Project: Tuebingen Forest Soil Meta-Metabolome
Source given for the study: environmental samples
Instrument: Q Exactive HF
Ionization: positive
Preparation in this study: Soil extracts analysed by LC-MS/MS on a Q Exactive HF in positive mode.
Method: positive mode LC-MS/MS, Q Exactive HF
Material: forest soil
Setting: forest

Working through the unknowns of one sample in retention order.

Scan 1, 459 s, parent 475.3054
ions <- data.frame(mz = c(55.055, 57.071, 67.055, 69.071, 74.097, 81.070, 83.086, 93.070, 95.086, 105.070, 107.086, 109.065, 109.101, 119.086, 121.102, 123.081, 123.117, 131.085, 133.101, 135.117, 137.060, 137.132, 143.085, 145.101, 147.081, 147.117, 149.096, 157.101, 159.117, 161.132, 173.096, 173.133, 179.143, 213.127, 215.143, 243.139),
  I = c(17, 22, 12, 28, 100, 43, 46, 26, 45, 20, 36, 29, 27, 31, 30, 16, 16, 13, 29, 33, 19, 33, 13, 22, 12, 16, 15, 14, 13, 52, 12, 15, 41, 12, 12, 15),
  ann = c("C4H7+", "C4H9+", "C5H7+", "C5H9+", NA, "C6H9+", "C6H11+", "C7H9+", "C7H11+", "C8H9+", "C8H11+", "C7H9O+", "C8H13+", "C9H11+", NA, "C8H11O+", NA, NA, NA, NA, "C8H9O2+", "C10H17+", "C11H11+", NA, NA, NA, NA, NA, NA, "C12H17+", "C12H13O+", NA, "C12H19O+", "C15H17O+", "C15H19O+", NA))
Assignment: Ion formula probably C28H43O6+. A better scan would help confirm this. Estimated probability 0.78.
Chance of each structure for C28H42O6 [M+H]+: Ambruticin, CCC1OC(C(C)=CC(C)C=CC2C(C)C2C=CC2OC(CC(=O)O)CC(O)C2O)CC=C1C: 23%; 12-O-acetyl-16-O-methylhyrtiolide, COC1CC2C3(C)CCC4C(C)(C)CCCC4(C)C3CC(OC(C)=O)C2(C)C2=C1C(=O)OC2O: 4%; other: 73%

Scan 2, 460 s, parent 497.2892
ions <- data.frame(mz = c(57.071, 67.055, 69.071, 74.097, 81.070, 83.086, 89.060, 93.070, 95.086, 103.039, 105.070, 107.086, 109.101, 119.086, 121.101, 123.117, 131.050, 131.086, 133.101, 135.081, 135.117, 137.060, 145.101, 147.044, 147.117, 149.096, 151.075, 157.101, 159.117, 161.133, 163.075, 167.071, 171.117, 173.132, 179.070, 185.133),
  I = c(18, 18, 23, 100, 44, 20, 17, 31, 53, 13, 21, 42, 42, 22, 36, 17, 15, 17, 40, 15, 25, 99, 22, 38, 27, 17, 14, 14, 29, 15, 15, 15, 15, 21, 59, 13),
  ann = c("C4H9+", "C5H7+", "C5H9+", NA, "C6H9+", "C6H11+", NA, "C7H9+", "C7H11+", "C4H7O3+", "C8H9+", "C8H11+", "C8H13+", "C9H11+", NA, NA, "C9H7O+", NA, NA, "C9H11O+", NA, "C8H9O2+", NA, "C9H7O2+", NA, NA, "C9H11O2+", NA, NA, "C12H17+", "C10H11O2+", "C9H11O3+", NA, NA, "C10H11O3+", "C14H17+"))
Assignment: Ion formula probably C30H41O6+. Estimated probability 0.65.

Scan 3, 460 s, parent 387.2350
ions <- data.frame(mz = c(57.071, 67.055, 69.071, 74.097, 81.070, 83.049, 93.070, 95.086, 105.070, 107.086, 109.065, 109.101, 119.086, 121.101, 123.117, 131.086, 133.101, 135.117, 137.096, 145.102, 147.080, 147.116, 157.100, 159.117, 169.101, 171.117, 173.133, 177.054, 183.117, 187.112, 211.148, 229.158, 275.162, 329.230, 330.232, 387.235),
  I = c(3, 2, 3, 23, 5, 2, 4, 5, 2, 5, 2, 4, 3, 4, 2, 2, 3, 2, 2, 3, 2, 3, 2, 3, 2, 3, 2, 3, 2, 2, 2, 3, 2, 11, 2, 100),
  ann = c("C4H9+", "C5H7+", "C5H9+", NA, "C6H9+", "C5H7O+", "C7H9+", "C7H11+", "C8H9+", "C8H11+", "C7H9O+", "C8H13+", "C9H11+", NA, NA, NA, NA, NA, "C9H13O+", NA, NA, NA, NA, NA, "C13H13+", NA, NA, NA, "C14H15+", "C13H15O+", "C16H19+", "C16H21O+", NA, "C16H34NaO5+ loss of C2H2O2", NA, "precursor"))
Assignment: Ion formula probably C18H36NaO7+. A better scan would help confirm this. Estimated probability 0.87.

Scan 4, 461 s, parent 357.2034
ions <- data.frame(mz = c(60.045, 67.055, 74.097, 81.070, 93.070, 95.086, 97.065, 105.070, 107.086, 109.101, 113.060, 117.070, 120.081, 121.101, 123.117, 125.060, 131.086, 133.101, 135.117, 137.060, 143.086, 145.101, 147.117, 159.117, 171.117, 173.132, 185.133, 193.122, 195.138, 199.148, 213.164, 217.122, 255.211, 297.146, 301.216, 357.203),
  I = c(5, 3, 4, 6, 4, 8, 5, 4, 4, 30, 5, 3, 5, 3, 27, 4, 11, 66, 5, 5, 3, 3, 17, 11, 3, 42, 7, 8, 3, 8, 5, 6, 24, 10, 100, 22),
  ann = c(NA, NA, NA, "C6H9+", "C7H9+", "C7H11+", "C6H9O+", "C8H9+", NA, "C8H13+", "C6H9O2+", NA, NA, NA, NA, "C7H9O2+", NA, NA, NA, "C8H9O2+", NA, NA, NA, NA, NA, NA, "C14H17+", "C12H17O2+", NA, "C15H19+", "C16H21+", "C14H17O2+", "C19H27+", "C17H22NaO3+ loss of C3H8O", NA, "precursor"))
Assignment: Likely formula C20H30O4 ([M+Na]+, ion C20H30NaO4+). A better scan would help confirm this. Estimated probability 0.90.

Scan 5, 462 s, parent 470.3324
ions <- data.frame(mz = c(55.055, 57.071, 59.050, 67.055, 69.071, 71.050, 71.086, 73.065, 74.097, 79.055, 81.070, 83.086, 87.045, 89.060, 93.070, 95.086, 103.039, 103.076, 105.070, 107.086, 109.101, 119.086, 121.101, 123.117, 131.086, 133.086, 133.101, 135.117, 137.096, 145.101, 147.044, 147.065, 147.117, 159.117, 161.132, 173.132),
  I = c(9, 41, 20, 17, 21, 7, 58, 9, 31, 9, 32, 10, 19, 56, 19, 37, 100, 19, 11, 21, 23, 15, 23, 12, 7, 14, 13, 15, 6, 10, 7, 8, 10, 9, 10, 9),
  ann = c("C4H7+", "C4H9+", "C3H7O+", "C5H7+", "C5H9+", "C4H7O+", "C5H11+", "C4H9O+", NA, "C6H7+", "C6H9+", "C6H11+", "C4H7O2+", "C4H9O2+", "C7H9+", "C7H11+", "C4H7O3+", "C5H11O2+", "C8H9+", "C8H11+", "C8H13+", "C9H11+", NA, NA, NA, NA, NA, NA, "C9H13O+", NA, "C9H7O2+", "C6H11O4+", NA, NA, "C12H17+", NA))
Assignment: Composition C22H48NO9+; not identified further. A better scan would help confirm this. Estimated probability 0.91.

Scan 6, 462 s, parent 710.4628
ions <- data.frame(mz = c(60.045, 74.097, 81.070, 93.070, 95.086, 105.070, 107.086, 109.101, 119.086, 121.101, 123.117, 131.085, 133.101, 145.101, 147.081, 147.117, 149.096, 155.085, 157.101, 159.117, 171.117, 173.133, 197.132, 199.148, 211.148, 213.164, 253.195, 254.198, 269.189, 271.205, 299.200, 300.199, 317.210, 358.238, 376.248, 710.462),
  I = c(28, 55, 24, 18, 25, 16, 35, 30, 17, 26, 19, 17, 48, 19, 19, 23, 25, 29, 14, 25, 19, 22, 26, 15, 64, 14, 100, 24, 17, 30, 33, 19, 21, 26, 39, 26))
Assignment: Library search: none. No confident formula. Fragments with one fitting formula: 155.085 C12H11+, 119.086 C9H11+, 109.101 C8H13+, 107.086 C8H11+, 105.070 C8H9+, 95.086 C7H11+, 93.070 C7H9+, 81.070 C6H9+, 74.097 C4H12N+.

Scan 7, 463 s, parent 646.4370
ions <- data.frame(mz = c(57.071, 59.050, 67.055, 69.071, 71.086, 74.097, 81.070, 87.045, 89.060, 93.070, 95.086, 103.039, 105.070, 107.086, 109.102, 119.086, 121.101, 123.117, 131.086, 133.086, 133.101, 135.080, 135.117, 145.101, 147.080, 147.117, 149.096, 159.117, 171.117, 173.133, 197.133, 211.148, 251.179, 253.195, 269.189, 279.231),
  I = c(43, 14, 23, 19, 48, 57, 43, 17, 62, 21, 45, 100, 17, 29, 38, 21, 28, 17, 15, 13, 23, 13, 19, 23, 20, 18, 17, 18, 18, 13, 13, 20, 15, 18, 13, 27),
  ann = c("C4H9+", "C3H7O+", "C5H7+", "C5H9+", "C5H11+", NA, "C6H9+", "C4H7O2+", "C4H9O2+", "C7H9+", "C7H11+", "C4H7O3+", "C8H9+", "C8H11+", "C8H13+", "C9H11+", NA, NA, NA, NA, NA, "C9H11O+", NA, NA, NA, NA, NA, NA, NA, NA, "C15H17+", "C16H19+", "C19H23+", "C19H25+", "C19H25O+", "C18H31O2+"))
Assignment: Ion formula probably C30H64NO13+. This ion alone may not settle the call. Estimated probability 0.72.

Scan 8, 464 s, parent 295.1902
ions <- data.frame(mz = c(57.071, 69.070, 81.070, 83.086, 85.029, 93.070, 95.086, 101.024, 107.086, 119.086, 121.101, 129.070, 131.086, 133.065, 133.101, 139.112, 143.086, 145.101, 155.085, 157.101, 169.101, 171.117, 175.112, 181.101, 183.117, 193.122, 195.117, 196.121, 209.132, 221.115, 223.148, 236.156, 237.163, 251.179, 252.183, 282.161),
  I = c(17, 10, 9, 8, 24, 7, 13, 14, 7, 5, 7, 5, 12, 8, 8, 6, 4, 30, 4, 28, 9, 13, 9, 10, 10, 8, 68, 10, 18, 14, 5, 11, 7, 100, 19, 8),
  ann = c("C4H9+", "C5H9+", "C6H9+", "C6H11+", "C4H5O2+", "C7H9+", "C7H11+", "C4H5O3+", "C8H11+", "C9H11+", NA, "C10H9+", NA, "C9H9O+", NA, "C9H15O+", NA, NA, "C12H11+", NA, NA, NA, "C12H15O+", "C14H13+", "C14H15+", "C12H17O2+", "C15H15+", NA, "C16H17+ loss of CH10O4", NA, "C17H19+ loss of H8O4", NA, NA, NA, NA, NA))
Assignment: Composition C17H27O4+; not identified further. Estimated probability 0.97.

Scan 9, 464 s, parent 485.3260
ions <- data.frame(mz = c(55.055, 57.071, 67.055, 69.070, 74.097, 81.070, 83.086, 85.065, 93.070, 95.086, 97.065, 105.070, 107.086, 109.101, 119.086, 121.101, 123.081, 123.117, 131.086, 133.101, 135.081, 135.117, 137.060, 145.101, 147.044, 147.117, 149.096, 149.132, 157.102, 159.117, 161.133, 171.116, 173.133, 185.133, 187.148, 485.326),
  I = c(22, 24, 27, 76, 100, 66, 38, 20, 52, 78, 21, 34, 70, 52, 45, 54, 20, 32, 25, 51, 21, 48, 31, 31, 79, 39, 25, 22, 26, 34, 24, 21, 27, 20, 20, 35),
  ann = c("C4H7+", "C4H9+", "C5H7+", "C5H9+", NA, "C6H9+", "C6H11+", "C5H9O+", "C7H9+", "C7H11+", "C6H9O+", "C8H9+", "C8H11+", "C8H13+", "C9H11+", NA, "C8H11O+", NA, NA, NA, "C9H11O+", NA, "C8H9O2+", NA, "C9H7O2+", NA, NA, "C11H17+", NA, NA, "C12H17+", NA, NA, "C14H17+", "C14H19+", "precursor"))
Assignment: Composition C30H45O5+; not identified further. Estimated probability 0.99.

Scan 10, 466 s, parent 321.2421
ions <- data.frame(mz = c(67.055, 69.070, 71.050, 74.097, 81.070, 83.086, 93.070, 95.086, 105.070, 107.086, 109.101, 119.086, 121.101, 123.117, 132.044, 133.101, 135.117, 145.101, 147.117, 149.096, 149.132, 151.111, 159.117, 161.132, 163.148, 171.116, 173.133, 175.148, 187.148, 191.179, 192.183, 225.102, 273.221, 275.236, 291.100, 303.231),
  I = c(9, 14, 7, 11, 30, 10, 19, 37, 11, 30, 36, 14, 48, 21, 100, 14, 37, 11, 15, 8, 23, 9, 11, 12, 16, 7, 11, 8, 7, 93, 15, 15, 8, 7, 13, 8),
  ann = c("C5H7+", "C5H9+", "C4H7O+", NA, "C6H9+", "C6H11+", "C7H9+", "C7H11+", "C8H9+", "C8H11+", "C8H13+", "C9H11+", NA, NA, NA, NA, NA, NA, NA, NA, "C11H17+", "C10H15O+", NA, "C12H17+", "C12H19+", NA, NA, "C13H19+", "C14H19+", "C14H23+", NA, NA, "C19H29O+ loss of CH4O2", NA, NA, NA))
Assignment: Likely formula C20H32O3 ([M+H]+, ion C20H33O3+). Estimated probability 0.77.

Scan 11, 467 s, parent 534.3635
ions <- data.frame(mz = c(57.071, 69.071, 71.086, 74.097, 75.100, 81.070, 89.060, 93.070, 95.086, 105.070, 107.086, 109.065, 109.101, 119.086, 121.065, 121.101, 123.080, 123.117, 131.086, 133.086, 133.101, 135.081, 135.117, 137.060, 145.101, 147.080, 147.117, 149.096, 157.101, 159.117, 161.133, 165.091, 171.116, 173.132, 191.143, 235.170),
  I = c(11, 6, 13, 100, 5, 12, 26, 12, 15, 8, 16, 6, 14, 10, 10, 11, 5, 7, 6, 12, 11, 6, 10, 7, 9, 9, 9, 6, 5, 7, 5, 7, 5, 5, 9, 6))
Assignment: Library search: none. Tentative formulas, best first: C27H52NO9+ 0.73. Under C27H52NO9+: peaks explained: 235.170 C15H23O2+, 191.143 C13H19O+, 165.091 C10H13O2+, 161.133 C12H17+, 137.060 C8H9O2+, 135.081 C9H11O+, 123.080 C8H11O+, 121.065 C8H9O+, 119.086 C9H11+, 109.101 C8H13+, 109.065 C7H9O+, 107.086 C8H11+, 105.070 C8H9+, 95.086 C7H11+, 93.070 C7H9+, 89.060 C4H9O2+, 81.070 C6H9+, 71.086 C5H11+, 69.071 C5H9+, 57.071 C4H9+.

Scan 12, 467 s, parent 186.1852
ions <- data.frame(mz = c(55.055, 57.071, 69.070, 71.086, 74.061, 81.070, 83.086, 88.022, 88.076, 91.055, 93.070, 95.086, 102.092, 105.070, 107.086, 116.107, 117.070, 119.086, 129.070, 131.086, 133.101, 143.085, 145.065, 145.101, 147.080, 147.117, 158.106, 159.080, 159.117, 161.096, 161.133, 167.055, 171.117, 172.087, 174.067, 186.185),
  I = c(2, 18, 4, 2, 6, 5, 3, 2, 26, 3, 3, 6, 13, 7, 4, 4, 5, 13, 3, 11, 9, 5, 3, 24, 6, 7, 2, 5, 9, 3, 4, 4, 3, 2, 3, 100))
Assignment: Composition C11H24NO+; not identified further. A better scan would help confirm this.

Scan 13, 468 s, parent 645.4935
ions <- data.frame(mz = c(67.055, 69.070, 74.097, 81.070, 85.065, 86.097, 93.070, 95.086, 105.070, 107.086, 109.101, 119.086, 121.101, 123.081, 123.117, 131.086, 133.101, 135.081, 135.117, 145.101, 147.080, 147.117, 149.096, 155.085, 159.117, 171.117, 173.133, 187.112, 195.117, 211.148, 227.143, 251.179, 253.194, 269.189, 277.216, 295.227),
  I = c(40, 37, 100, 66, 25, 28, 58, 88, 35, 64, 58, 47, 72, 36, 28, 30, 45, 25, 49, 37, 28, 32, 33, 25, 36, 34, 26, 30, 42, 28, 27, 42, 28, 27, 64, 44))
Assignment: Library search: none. No confident formula. Fragments with one fitting formula: 135.081 C9H11O+, 123.081 C8H11O+, 119.086 C9H11+, 109.101 C8H13+, 107.086 C8H11+, 105.070 C8H9+, 95.086 C7H11+, 93.070 C7H9+, 86.097 C5H12N+, 85.065 C5H9O+, 81.070 C6H9+, 74.097 C4H12N+, 69.070 C5H9+. Often a marker: 86.097 (leucine or isoleucine immonium); isomers are possible.

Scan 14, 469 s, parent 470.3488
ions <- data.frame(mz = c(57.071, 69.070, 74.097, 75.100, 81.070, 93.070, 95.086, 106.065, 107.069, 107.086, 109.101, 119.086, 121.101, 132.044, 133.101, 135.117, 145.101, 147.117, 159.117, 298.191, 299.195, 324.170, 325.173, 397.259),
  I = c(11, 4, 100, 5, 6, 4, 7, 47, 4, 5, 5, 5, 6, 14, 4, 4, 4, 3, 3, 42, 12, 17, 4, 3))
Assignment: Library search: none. No confident formula. Fragments with one fitting formula: 132.044 C8H6NO+, 109.101 C8H13+, 107.086 C8H11+, 106.065 C7H8N+, 95.086 C7H11+, 81.070 C6H9+, 74.097 C4H12N+.

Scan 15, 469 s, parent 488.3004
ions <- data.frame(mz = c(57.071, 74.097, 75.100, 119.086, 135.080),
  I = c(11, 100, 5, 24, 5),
  ann = c("C4H9+", NA, NA, "C9H11+", "C9H11O+"))
Assignment: Ion formula probably C28H42NO6+. A better scan would help confirm this. Estimated probability 0.82.

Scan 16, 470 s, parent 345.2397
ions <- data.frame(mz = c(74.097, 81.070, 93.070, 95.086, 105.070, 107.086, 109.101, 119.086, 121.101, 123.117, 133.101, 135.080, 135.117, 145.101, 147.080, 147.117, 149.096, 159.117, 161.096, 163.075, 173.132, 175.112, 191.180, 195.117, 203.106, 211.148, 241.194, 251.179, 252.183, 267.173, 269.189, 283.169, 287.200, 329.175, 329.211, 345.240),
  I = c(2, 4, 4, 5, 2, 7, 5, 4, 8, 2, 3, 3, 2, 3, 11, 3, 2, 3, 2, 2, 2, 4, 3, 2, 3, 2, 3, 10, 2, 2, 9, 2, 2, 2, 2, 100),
  ann = c(NA, "C6H9+", "C7H9+", "C7H11+", "C8H9+", "C8H11+", "C8H13+", "C9H11+", NA, NA, NA, "C9H11O+", NA, NA, NA, NA, NA, NA, "C11H13O+", "C10H11O2+", NA, "C12H15O+", "C14H23+", NA, NA, NA, "C18H25+", NA, NA, NA, NA, NA, NA, NA, NA, "precursor"))
Assignment: Likely formula C20H34O3 ([M+Na]+, ion C20H34NaO3+). A better scan would help confirm this. Estimated probability 0.77.
